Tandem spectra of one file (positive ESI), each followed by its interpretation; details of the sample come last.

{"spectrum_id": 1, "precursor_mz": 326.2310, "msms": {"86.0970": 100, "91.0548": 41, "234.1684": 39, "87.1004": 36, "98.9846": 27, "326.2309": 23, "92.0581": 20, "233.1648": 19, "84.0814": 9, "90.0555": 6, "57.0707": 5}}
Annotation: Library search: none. Formula: undetermined. Small ions: 91.0548 C7H7+, 90.0555 C3H8NO2+, 86.0970 C5H12N+, 84.0814 C5H10N+. Often a marker: 91.0548 (benzyl or tropylium), 86.0970 (leucine or isoleucine immonium); isomers are possible. Elutes at 28.6 min.

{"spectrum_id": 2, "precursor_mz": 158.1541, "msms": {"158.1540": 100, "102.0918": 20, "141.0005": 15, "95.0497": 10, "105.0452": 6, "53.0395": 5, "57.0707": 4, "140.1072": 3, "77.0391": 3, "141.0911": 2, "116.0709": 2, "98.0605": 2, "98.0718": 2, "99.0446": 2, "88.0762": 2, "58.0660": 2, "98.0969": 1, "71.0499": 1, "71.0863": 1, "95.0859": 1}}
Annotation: Ion C9H20NO+, likely [M+H]+ of C9H19NO; structure open. Elutes at 28.6 min.

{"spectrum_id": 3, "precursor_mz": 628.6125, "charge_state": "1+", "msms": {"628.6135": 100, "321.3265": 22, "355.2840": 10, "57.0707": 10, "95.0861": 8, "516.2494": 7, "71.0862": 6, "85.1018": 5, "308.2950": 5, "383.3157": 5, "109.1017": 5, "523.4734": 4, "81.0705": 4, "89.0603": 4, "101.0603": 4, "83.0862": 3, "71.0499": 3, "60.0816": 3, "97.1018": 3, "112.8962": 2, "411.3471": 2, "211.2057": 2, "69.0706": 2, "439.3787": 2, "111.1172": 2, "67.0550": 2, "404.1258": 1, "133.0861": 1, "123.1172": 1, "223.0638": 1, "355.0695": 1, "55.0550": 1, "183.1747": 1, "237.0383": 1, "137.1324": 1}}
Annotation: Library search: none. Formula: undetermined. Small ions: 133.0861 C6H13O3+, 123.1172 C9H15+, 111.1172 C8H15+, 109.1017 C8H13+, 101.0603 C5H9O2+, 97.1018 C7H13+, 95.0861 C7H11+, 89.0603 C4H9O2+, 85.1018 C6H13+, 83.0862 C6H11+, 81.0705 C6H9+, 71.0862 C5H11+, 71.0499 C4H7O+, 69.0706 C5H9+, 67.0550 C5H7+. Often a marker: 89.0603 (polyethylene glycol unit); isomers are possible. Elutes at 28.7 min.

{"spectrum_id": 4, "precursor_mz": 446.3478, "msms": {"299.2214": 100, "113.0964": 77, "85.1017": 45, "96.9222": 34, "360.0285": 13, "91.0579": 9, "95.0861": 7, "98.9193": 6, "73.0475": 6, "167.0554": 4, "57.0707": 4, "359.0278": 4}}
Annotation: [M+NH4]+ of C24H44O6; best candidate, uncertain: Triheptanoin, CCCCCCC(=O)OCC(COC(=O)CCCCCC)OC(=O)CCCCCC. Elutes at 28.7 min.

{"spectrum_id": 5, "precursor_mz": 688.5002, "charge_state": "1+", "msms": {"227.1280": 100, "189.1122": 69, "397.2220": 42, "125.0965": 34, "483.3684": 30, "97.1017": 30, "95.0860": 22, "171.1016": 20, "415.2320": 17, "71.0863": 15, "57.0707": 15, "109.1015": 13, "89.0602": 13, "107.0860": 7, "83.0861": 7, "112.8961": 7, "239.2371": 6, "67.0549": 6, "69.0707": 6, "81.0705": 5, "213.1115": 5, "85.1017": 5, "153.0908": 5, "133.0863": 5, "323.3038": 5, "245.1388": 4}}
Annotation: Best ion formula, uncertain: C37H70NO10+. Elutes at 28.6 min.
Peaks:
- 483.3684: C28H51O6+
- 245.1388: C12H21O5+
- 239.2371: C16H31O+
- 227.1280: C12H19O4+
- 189.1122: C9H17O4+
- 171.1016: C9H15O3+
- 153.0908: C9H13O2+
- 125.0965: C8H13O+
- 109.1015: C8H13+
- 107.0860: C8H11+
- 97.1017: C7H13+
- 95.0860: C7H11+
- 85.1017: C6H13+
- 83.0861: C6H11+
- 81.0705: C6H9+
- 71.0863: C5H11+
- 69.0707: C5H9+
- 67.0549: C5H7+
- 57.0707: C4H9+

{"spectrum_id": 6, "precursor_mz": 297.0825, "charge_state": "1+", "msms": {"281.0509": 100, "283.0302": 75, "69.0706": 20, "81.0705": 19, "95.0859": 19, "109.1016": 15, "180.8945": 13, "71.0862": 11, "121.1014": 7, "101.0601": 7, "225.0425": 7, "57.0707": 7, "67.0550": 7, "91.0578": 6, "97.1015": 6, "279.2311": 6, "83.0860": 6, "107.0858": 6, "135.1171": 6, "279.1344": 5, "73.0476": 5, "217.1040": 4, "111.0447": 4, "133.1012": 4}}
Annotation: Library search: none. Formula: undetermined. Small ions: 101.0601 C5H9O2+, 95.0859 C7H11+, 83.0860 C6H11+, 81.0705 C6H9+, 71.0862 C5H11+, 69.0706 C5H9+, 67.0550 C5H7+. Elutes at 28.7 min.

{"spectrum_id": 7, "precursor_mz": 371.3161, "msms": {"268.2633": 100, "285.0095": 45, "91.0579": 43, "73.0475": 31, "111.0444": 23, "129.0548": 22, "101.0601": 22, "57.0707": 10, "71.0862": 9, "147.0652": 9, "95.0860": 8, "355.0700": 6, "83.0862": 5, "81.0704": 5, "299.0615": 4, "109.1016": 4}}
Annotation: Ion C22H43O4+, likely [M+H]+ of C22H42O4; structure open. Elutes at 28.6 min.

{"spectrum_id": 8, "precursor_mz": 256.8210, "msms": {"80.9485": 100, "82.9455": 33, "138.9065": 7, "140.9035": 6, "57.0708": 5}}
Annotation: Likely inorganic or metal-containing ion. Elutes at 28.6 min.

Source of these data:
Species named by the depositors: Bathymodiolus antarcticus|1684310
Mass spectrometer: Q Exactive
Preparation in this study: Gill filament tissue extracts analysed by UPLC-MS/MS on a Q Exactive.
Material: gill filament
Study: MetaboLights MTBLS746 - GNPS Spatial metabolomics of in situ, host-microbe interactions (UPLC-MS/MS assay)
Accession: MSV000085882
